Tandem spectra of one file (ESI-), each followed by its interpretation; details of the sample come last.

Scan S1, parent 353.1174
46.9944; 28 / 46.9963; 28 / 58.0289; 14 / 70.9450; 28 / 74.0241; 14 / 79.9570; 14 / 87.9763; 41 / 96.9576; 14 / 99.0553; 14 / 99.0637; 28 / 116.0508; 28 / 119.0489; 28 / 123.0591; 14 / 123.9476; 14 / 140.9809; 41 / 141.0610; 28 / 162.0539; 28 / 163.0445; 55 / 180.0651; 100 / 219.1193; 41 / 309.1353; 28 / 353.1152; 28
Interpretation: Best ion formula, uncertain: C16H21N2O5S-. Retention 207 s.
Chance of each structure for C16H22N2O5S [M-H]-: N-acetyl-methionyl-tyrosine, CSCCC(NC(C)=O)C(=O)NC(Cc1ccc(O)cc1)C(=O)O: 38%; CSCCC(NC(C)=O)C(=O)NC(Cc1cccc(O)c1)C(=O)O (in silico): 3%; something else: 59%
Fragment ions: 353.1152 = C16H21N2O5S- precursor; 180.0651 = C9H10NO3-; 163.0445 = C6H11O3S-; 123.0591 = C3H11N2OS-; 119.0489 = C8H7O-; 116.0508 = C8H6N-; 99.0553 = C4H7N2O-; 74.0241 = C2H4NO2-; 58.0289 = C2H4NO-; 46.9963 = CH3S-

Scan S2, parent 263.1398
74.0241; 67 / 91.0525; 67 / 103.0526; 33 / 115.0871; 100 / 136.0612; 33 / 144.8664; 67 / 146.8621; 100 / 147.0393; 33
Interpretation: Ion C14H19N2O3-, likely [M-H]- of C14H20N2O3; structure open. Retention 207 s.
Fragment ions: 115.0871 = C5H11N2O-; 103.0526 = C3H7N2O2-; 91.0525 = C2H7N2O2-; 74.0241 = C2H4NO2-

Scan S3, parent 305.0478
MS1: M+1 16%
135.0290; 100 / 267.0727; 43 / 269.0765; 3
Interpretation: Tentatively Inosine, O=c1nc[nH]c2c1ncn2C1OC(CO)C(O)C1O or a related isomer (C10H12N4O5, [M+Cl]-). The selected precursor is its M+2 isotope peak. Retention 207 s.

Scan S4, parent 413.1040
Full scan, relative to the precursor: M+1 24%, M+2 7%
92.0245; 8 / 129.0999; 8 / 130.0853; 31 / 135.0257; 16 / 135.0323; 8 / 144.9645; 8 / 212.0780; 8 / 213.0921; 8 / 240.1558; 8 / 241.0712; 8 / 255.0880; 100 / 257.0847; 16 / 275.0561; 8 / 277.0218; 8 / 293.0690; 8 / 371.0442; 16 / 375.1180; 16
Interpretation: Tentatively Riboflavin, Cc1cc2nc3c(=O)[nH]c(=O)nc-3n(CC(O)C(O)C(O)CO)c2cc1C (C17H20N4O6, [M+Cl]-). Likely class: Pteridines and derivatives. The selected precursor is its M+2 isotope peak. Retention 208 s.

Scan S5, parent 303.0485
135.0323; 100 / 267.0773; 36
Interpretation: Tentatively Inosine, O=c1nc[nH]c2c1ncn2C1OC(CO)C(O)C1O or a related isomer (C10H12N4O5, [M+Cl]-). Retention 208 s.
Chance of each structure for C10H12N4O5 [M+Cl]-: Inosine, O=c1nc[nH]c2c1ncn2C1OC(CO)C(O)C1O: 33%; Allopurinol riboside, OCC1OC(n2ncc3c(O)ncnc32)C(O)C1O: 5%; something else: 62%

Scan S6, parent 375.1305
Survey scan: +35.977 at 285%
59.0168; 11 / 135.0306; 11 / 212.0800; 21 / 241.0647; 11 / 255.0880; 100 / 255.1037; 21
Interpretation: Tentatively Riboflavin, Cc1cc2nc3c(=O)[nH]c(=O)nc-3n(CC(O)C(O)C(O)CO)c2cc1C (C17H20N4O6, [M-H]-). Likely class: Pteridines and derivatives. Retention 208 s.
Chance of each structure for C17H20N4O6 [M-H]-: Riboflavin, Cc1cc2nc3c(=O)[nH]c(=O)nc-3n(CC(O)C(O)C(O)CO)c2cc1C: 51%; Cc1cc(CC(O)C(O)C(O)CO)c2nc3[nH]c(=O)[nH]c(=O)c3nc2c1C: 6%; Cc1ccc2c(nc3c(=O)[nH]c(=O)nc-3n2CC(O)C(O)C(O)CO)c1C: 5%; Cc1cc2nc3[nH]c(=O)n(CC(O)C(O)C(O)CO)c(=O)c3nc2cc1C: 4%; something else: 34%

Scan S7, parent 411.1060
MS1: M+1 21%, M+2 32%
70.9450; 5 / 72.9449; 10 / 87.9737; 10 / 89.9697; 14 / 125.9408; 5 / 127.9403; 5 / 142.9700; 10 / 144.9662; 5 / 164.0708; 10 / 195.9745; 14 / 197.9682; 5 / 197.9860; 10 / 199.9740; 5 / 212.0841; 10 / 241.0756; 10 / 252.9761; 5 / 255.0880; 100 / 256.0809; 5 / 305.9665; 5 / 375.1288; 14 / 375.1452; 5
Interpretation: Tentatively Riboflavin, Cc1cc2nc3c(=O)[nH]c(=O)nc-3n(CC(O)C(O)C(O)CO)c2cc1C (C17H20N4O6, [M+Cl]-). Likely class: Pteridines and derivatives. Retention 208 s.
Chance of each structure for C17H20N4O6 [M+Cl]-: Riboflavin, Cc1cc2nc3c(=O)[nH]c(=O)nc-3n(CC(O)C(O)C(O)CO)c2cc1C: 68%; Cc1cc2nc(-c3nnco3)c(=O)n(CC(O)C(O)C(O)CO)c2cc1C: 7%; Cc1cc(CC(O)C(O)C(O)CO)c2nc3[nH]c(=O)[nH]c(=O)c3nc2c1C: 5%; Cc1cc2nc3[nH]c(=O)n(CC(O)C(O)C(O)CO)c(=O)c3nc2cc1C: 5%; Cc1cccc2c1nc1c(=O)n(C)c(=O)nc-1n2CC(O)C(O)C(O)CO: 4%; something else: 11%
Fragment ions: 375.1288 = C17H19N4O6- (HCl lost); 241.0756 = C11H14ClN2O2-; 164.0708 = C9H10NO2-

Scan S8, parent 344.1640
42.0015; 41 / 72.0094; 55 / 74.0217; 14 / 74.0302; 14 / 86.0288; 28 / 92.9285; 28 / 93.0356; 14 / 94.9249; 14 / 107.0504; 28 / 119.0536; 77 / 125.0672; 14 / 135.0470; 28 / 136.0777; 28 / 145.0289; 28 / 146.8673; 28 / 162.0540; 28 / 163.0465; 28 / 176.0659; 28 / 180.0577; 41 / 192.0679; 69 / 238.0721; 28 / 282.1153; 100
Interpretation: Tentative formulas, best first: C15H26N3O4S- (65% of fragment height). Fragments with one fitting formula: 72.0094 C2H2NO2-. The spectrum may be mixed. Retention 209 s.

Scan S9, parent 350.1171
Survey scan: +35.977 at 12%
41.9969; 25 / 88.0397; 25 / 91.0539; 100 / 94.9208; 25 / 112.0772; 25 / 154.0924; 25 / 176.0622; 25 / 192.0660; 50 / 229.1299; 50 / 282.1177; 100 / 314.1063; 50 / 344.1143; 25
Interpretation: Tentative formulas, best first: C17H21NO5P- (74% of fragment height). Top candidate: [M-H]- of C17H22NO5P. If C17H21NO5P-: assigned ions: 112.0772 C6H10NO-, 91.0539 C7H7-, 88.0397 C3H6NO2-, 41.9969 CNO-. Retention 209 s.

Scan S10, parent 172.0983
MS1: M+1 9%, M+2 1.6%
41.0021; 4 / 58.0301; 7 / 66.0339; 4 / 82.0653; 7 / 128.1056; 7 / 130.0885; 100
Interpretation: Tentatively N-acetyl-l-leucine, CC(=O)NC(CC(C)C)C(=O)O or a related isomer (C8H15NO3, [M-H]-). Likely class: Carboxylic acids and derivatives. Retention 209 s.
Chance of each structure for C8H15NO3 [M-H]-: N-acetyl-l-leucine, CC(=O)NC(CC(C)C)C(=O)O: 52%; N-Acetyl-allo-isoleucine, CCC(C)C(NC(C)=O)C(=O)O: 19%; something else: 29%
Fragment ions: 130.0885 = C6H12NO2- (C2H2O lost); 82.0653 = C5H8N- (C3H6O3 lost); 58.0301 = C2H4NO-

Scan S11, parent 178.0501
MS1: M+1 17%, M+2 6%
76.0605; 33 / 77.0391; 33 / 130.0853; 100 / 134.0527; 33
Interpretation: Composition C9H8NO3-; not identified further. A better scan would help confirm this. Much of the strong signal is not assigned to this ion. Retention 209 s.

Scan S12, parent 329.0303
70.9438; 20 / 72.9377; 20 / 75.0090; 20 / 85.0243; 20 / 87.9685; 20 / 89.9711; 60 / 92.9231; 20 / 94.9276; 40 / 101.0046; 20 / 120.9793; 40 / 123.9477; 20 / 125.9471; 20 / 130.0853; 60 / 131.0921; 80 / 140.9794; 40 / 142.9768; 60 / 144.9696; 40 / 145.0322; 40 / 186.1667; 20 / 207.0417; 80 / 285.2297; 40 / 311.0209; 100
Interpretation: Mass differences fit H2O to 311.0209. Fragments with one fitting formula: 75.0090 C2H3O3-. The spectrum may be mixed. Retention 210 s.

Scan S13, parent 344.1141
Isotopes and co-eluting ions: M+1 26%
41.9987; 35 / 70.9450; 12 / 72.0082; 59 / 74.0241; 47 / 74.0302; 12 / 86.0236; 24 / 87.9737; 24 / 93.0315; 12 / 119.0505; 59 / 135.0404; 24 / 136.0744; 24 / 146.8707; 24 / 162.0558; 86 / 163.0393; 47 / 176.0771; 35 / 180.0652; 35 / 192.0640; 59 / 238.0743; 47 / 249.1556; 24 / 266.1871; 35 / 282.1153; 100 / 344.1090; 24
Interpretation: Ion C18H18NO6-, likely [M-H]- of C18H19NO6; structure open. Retention 210 s.
Chance of each structure: O=C(O)C(Cc1ccc(O)cc1)NC(=O)C1C2C=CC(C2)C1C(=O)O as [M-H]-: 6%; 3-(4-hydroxyphenyl)-2-[(2-phenylacetyl)amino]propanoic acid, O=C(Cc1ccccc1)NC(Cc1ccc(O)cc1)C(=O)O as [M+HCOO]-: 5%; O=C(NC(Cc1ccc(O)cc1)C(=O)O)C(O)Cc1ccc(O)cc1 as [M-H]- (in silico): 4%; something else: 85%
Fragment ions: 282.1153 = C17H16NO3- (CH2O3 lost); 238.0743 = C11H12NO5-; 180.0652 = C9H10NO3-; 163.0393 = C9H7O3-; 162.0558 = C9H8NO2-; 119.0505 = C8H7O-; 86.0236 = C3H4NO2-; 74.0241 = C2H4NO2-; 72.0082 = C2H2NO2-; 41.9987 = CNO-

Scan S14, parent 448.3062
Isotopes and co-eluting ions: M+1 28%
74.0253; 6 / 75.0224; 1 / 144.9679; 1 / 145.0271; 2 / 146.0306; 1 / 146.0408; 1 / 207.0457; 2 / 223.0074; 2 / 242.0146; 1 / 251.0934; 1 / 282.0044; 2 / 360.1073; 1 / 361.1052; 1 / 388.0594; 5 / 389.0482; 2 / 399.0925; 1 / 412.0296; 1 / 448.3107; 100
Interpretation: Ion C26H42NO5-, likely [M-H]- of C26H43NO5; structure open. Retention 210 s.

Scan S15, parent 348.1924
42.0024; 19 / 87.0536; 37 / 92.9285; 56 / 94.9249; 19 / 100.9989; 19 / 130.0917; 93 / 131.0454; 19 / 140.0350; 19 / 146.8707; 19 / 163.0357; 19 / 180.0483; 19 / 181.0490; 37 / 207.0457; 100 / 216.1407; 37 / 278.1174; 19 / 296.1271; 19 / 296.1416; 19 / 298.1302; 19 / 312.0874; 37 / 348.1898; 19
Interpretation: Best ion formula, uncertain: C18H26N3O4-. A better scan would help confirm this. Much of the strong signal is not assigned to this ion. Retention 211 s.

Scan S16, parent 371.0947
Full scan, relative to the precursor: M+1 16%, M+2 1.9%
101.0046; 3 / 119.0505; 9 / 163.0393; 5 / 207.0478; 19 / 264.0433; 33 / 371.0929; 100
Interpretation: Unknown. Retention 211 s.

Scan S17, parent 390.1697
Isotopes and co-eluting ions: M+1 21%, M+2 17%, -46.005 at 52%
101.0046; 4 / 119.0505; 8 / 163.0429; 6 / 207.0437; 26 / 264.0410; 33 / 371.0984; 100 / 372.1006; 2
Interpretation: Best ion formula, uncertain: C16H28N3O6S-. Another ion of the same compound would help confirm this. Much of the strong signal is not assigned to this ion. Retention 211 s.

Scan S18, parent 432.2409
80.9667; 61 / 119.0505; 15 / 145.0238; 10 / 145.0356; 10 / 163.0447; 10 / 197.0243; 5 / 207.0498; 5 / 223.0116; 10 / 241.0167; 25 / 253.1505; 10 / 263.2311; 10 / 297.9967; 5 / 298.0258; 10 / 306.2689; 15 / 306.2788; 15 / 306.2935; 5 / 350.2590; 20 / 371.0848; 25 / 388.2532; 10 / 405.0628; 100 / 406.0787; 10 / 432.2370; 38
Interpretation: Best ion formula, uncertain: C21H38NO6S-. A better scan would help confirm this. Much of the strong signal is not assigned to this ion. Retention 211 s.

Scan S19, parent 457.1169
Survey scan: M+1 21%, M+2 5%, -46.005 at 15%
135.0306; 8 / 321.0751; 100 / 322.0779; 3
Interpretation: Best ion formula, uncertain: C18H22ClN4O8-. Another ion of the same compound would help confirm this. Retention 211 s.

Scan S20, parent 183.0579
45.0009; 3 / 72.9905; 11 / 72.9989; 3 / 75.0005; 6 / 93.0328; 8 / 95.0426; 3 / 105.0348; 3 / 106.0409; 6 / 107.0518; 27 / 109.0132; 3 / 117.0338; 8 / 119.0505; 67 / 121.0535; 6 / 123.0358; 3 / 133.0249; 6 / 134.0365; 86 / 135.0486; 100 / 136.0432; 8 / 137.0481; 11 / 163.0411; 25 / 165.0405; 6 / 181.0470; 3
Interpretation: Best ion formula, uncertain: C9H9O4-. The selected precursor is its M+2 isotope peak. The spectrum may be mixed. Retention 212 s.

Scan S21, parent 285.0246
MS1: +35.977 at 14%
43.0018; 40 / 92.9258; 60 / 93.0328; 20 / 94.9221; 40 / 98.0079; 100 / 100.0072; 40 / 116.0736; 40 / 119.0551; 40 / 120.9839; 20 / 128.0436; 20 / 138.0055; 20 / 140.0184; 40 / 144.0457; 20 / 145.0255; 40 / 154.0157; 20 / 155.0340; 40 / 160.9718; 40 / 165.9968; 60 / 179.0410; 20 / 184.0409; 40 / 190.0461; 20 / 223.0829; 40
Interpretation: Reads as inorganic or metal-containing ion. A better scan would help confirm this. Retention 212 s.

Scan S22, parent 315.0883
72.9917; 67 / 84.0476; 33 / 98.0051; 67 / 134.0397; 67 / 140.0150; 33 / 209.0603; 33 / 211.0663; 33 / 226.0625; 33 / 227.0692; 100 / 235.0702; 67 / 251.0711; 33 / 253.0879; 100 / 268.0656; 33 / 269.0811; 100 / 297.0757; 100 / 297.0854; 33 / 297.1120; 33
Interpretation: Best ion formula, uncertain: C17H15O6-. Retention 212 s.
Fragment ions: 297.0757 = C17H13O5- (H2O lost); 269.0811 = C16H13O4- (CH2O2 lost); 253.0879 = C16H13O3- (CH2O3 lost); 251.0711 = C16H11O3- (CH2O2 + H2O lost); 227.0692 = C14H11O3- (C3H4O3 lost); 209.0603 = C14H9O2-; 72.9917 = C2HO3-

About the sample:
Organism or sample type: Homo sapiens
Instrument: ABI Sciex 6600 TripleTOF
Strain: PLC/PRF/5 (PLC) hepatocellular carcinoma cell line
Genotype: wild type
Material: Cultured cells
Run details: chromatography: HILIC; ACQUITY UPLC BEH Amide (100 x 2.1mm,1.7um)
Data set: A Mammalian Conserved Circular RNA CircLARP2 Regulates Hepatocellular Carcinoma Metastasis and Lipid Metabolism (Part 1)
